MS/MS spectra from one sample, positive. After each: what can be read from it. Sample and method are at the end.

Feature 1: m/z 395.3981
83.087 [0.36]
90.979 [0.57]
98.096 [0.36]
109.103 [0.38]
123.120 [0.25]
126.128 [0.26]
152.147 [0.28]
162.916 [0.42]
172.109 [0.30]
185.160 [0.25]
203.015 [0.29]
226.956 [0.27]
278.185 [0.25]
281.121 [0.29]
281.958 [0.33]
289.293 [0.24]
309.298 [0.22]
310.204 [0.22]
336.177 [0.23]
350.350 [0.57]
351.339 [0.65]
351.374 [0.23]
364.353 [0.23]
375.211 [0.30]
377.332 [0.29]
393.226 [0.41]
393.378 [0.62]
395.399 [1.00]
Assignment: Mass differences fit CH5N to 364.353. Fragments with one fitting formula: 126.128 C8H16N+, 98.096 C6H12N+. No confident formula. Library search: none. RT 531 s.

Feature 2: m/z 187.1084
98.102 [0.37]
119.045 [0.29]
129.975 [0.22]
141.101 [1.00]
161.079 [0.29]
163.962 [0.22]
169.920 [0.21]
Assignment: Best ion formula, uncertain: C8H15N2O3+. RT 565 s.

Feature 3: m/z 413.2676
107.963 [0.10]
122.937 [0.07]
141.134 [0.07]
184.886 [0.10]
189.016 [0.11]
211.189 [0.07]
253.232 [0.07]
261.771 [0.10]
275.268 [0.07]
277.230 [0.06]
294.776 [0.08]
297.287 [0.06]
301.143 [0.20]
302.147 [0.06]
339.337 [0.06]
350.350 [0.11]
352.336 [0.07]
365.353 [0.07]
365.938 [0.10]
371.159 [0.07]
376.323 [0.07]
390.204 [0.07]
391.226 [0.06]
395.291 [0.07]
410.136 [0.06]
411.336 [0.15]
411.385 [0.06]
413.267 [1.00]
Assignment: Best ion formula, uncertain: C24H38NaO4+. RT 517 s.

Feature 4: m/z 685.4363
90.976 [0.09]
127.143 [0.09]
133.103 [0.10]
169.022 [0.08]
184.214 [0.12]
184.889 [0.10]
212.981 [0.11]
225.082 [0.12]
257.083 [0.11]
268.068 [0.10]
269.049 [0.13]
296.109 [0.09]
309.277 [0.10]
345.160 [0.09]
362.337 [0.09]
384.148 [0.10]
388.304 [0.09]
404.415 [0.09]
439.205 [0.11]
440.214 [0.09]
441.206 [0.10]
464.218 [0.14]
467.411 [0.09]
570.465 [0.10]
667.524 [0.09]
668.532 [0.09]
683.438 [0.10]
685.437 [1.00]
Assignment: Composition C42H63NaO4P+; not identified further. Another ion of the same compound would help confirm this. RT 522 s.

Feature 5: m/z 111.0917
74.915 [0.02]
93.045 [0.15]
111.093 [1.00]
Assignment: Composition C6H11N2+; not identified further. A better scan would help confirm this. RT 590 s.

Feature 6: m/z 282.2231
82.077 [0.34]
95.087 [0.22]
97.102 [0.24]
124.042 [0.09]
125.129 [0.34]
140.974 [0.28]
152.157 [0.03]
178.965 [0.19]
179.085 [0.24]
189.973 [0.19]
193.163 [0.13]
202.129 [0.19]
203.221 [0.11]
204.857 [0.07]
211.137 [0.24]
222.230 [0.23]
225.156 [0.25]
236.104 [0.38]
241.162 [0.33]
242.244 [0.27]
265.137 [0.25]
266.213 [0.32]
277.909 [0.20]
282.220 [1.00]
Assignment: Fragments with one fitting formula: 97.102 C7H13+, 95.087 C7H11+. No confident formula. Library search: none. RT 515 s.

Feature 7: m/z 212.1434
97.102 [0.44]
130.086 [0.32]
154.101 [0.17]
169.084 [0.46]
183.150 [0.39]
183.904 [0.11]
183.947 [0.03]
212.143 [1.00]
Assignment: Best ion formula, uncertain: C15H18N+. A better scan would help confirm this. RT 541 s.

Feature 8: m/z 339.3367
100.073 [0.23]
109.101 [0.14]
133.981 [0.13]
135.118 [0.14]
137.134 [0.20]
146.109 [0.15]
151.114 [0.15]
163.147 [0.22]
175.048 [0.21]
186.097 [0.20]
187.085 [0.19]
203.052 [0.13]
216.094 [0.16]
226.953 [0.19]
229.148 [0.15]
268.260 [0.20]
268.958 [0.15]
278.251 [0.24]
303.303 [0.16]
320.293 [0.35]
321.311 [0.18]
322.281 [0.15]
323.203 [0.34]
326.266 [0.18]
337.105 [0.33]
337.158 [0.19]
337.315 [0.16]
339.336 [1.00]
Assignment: Fragments with one fitting formula: 137.134 C10H17+, 135.118 C10H15+. No confident formula. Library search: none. RT 541 s.

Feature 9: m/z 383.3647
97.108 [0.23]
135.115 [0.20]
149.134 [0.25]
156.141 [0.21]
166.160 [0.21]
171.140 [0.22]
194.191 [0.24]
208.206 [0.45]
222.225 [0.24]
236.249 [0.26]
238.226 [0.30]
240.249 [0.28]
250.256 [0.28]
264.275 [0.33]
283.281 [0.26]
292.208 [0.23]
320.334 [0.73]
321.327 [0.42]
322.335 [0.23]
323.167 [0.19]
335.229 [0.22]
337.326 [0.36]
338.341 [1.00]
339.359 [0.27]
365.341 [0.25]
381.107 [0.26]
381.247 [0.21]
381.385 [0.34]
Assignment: Mass differences fit CH3NO to 338.341. Candidate ion formulas, none certain: C23H47N2O2+ 0.53. The first would be C23H46N2O2 as [M+H]+. If C23H47N2O2+: fragment formulas: 338.341 C22H44NO+, 321.327 C21H41N2+, 320.334 C22H42N+, 208.206 C14H26N+, 194.191 C13H24N+, 166.160 C11H20N+, 149.134 C11H17+. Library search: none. RT 521 s.

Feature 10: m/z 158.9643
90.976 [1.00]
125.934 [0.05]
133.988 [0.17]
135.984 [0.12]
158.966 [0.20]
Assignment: Reads as salt cluster ion (C2H2O4Na3+). A better scan would help confirm this. RT 576 s.

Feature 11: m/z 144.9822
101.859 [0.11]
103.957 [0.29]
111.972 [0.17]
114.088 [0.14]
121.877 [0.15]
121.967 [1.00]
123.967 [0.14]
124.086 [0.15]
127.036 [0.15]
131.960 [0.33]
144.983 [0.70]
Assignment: Reads as inorganic or metal-containing ion. RT 510 s.

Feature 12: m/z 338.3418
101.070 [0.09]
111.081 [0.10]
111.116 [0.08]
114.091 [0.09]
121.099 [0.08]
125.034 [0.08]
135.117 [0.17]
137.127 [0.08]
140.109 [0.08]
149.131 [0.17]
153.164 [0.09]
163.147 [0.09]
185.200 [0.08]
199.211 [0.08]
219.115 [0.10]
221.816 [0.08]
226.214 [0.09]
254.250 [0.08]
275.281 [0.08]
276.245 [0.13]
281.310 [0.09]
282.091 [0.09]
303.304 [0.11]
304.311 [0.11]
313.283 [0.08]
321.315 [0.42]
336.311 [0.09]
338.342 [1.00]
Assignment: Probably FA 22:1 amide, C22H43NO, as [M+H]+. RT 517 s.

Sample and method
Listed for the study as a whole: Homo sapiens, environmental samples
Mass spectrometer: maXis
Preparation in this study: Skin swabs extracted; C18 reversed-phase LC-MS/MS, positive mode, maXis qTOF.
Method: C18 reversed-phase, positive mode, maXis
Material: hand wipe
Data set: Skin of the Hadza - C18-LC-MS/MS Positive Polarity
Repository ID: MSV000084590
